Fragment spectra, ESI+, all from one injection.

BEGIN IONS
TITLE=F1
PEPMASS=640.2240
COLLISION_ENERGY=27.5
325.107 100 C19H17O5+
337.107 66 C20H17O5+
137.060 39 C8H9O2+
201.055 38 C12H9O3+
305.081 32 C19H13O4+
355.117 26 C20H19O6+
290.057 20 C18H10O4+•
307.096 19 C19H15O4+
293.081 16 C18H13O4+
265.086 14 C17H13O3+
END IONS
Ion C29H38NO15+, likely [M+NH4]+ of C29H34O15; structure open. Confidence 0.89.
Candidates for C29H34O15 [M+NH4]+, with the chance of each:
  COc1cc(C2Oc3c(OC)cc(C=CC(=O)OCC(O)COC4OC(C(=O)O)C(O)C(O)C4O)cc3C2CO)ccc1O (in silico) (0.12)
  not listed (0.88)

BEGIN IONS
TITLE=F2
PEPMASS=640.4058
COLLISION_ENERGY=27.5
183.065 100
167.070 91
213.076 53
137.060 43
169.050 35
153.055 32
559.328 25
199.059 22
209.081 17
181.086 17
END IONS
Small ions: 169.050 C8H9O4+, 153.055 C8H9O3+.

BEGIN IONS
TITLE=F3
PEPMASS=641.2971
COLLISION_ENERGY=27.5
623.286 100 C36H39N4O6+ (loss of H2O)
605.275 16 C36H37N4O5+ (loss of 2 H2O)
550.256 14 C30H36N3O7+ (loss of C6H5N)
547.271 13
477.228 12
609.272 11 C35H37N4O6+ (loss of CH4O)
591.261 11 C35H35N4O5+ (loss of CH6O2)
549.249 10 C33H33N4O4+ (loss of C3H8O3)
641.292 9 precursor
624.289 9
END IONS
Ion C36H41N4O7+, likely [M+H]+ of C36H40N4O7; structure open. Confidence 0.87.

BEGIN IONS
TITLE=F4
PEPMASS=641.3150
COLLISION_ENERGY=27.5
641.314 100 precursor
413.180 8
469.206 5
109.102 5 C8H13+
67.055 5 C5H7+
119.086 4 C9H11+
81.034 4 C5H5O+
85.029 4 C4H5O2+
61.029 4 C2H5O2+
91.040 3 C3H7O3+
END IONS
Best ion formula, uncertain: C30H50NaO13+. Confidence 0.59.

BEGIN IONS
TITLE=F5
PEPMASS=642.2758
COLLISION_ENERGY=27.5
85.029 100 C4H5O2+
105.019 87 C3H5O4+
127.039 81 C6H7O3+
197.132 77 C15H17+
97.029 45 C5H5O2+
87.008 44 C3H3O3+
69.034 38 C4H5O+
109.029 37 C6H5O2+
145.050 35 C6H9O4+
231.050 34 C9H11O7+
END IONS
Ion C30H44NO14+, likely [M+NH4]+ of C30H40O14; structure open. Confidence 0.72.

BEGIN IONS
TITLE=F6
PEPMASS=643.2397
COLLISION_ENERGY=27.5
583.219 100 C32H31N4O7+ (loss of C2H4O2)
643.237 94 precursor
441.193 30 C26H25N4O3+
496.171 25 C25H26N3O8+
467.170 24
555.225 21 C31H31N4O6+ (loss of C3H4O3)
468.176 18 C24H26N3O7+
469.187 16
453.154 15 C25H25O8+
584.222 13
END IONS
Best ion formula, uncertain: C34H35N4O9+. Confidence 0.81.

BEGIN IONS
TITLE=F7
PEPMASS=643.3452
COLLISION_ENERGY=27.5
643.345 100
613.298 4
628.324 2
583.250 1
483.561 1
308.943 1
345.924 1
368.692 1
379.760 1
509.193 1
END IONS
Best ion formula, uncertain: C34H52NaO10+.

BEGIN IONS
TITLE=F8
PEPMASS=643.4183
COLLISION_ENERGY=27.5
333.203 100 C18H30NaO4+
67.055 9 C5H7+
81.071 8 C6H9+
79.055 5 C6H7+
91.055 5 C7H7+
351.202 5 C16H31O8+
105.070 4 C8H9+
93.071 4 C7H9+
109.102 4 C8H13+
END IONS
Best ion formula, uncertain: C36H60NaO8+. Confidence 0.80.

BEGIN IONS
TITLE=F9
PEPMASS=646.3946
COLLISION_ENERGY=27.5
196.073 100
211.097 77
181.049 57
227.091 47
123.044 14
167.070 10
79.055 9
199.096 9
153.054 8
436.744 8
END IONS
Small ions: 123.044 C7H7O2+, 79.055 C6H7+.

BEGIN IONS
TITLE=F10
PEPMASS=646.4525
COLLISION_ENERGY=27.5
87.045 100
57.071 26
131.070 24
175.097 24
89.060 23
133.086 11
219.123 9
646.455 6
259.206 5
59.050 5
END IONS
Small ions: 133.086 C6H13O3+, 131.070 C6H11O3+, 89.060 C4H9O2+. Possible markers: 89.060 (polyethylene glycol unit).

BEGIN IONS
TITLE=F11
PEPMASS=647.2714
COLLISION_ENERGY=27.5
317.149 100 C17H21N2O4+
140.071 12 C7H10NO2+
122.060 12 C7H8NO+
242.105 10
257.128 10 C15H17N2O2+
148.076 8 C9H10NO+
243.113 8 C14H15N2O2+
256.120 8
285.124 8 C16H17N2O3+
287.139 8 C16H19N2O3+
END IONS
Best ion formula, uncertain: C34H39N4O9+. Confidence 0.51.

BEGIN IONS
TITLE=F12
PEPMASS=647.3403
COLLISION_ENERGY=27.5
647.340 100 precursor
485.288 3 C27H42NaO6+
429.258 2
243.085 1 C9H16NaO6+
203.053 1 C6H12NaO6+
END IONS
Ion C33H52NaO11+, likely [M+Na]+ of C33H52O11; structure open. Confidence 0.84.

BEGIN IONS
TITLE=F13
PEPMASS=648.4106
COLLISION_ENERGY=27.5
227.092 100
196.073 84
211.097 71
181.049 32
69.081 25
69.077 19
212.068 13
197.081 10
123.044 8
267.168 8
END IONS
Small ions: 123.044 C7H7O2+.

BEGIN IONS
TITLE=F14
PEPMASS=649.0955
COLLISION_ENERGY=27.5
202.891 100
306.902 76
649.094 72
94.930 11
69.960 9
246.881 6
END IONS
Reads as inorganic or metal-containing ion. Confidence 0.80.

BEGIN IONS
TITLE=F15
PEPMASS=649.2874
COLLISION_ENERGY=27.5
369.145 100 C20H21N2O5+
482.229 56 C26H32N3O6+
309.123 40 C18H17N2O3+
387.155 31 C20H23N2O6+
509.216 26
327.134 26 C18H19N2O4+
508.209 26 C27H30N3O7+
599.250 26 C33H35N4O7+ (loss of CH6O2)
287.139 24 C16H19N2O3+
343.165 21 C19H23N2O4+
END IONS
Best ion formula, uncertain: C34H41N4O9+. Confidence 0.63.

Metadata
Study organism: Ardisia japonica
Mass spectrometer: Q Exactive
Study: Reference metabolome of Ardisia japonica, several tissues, redundant spectra removed
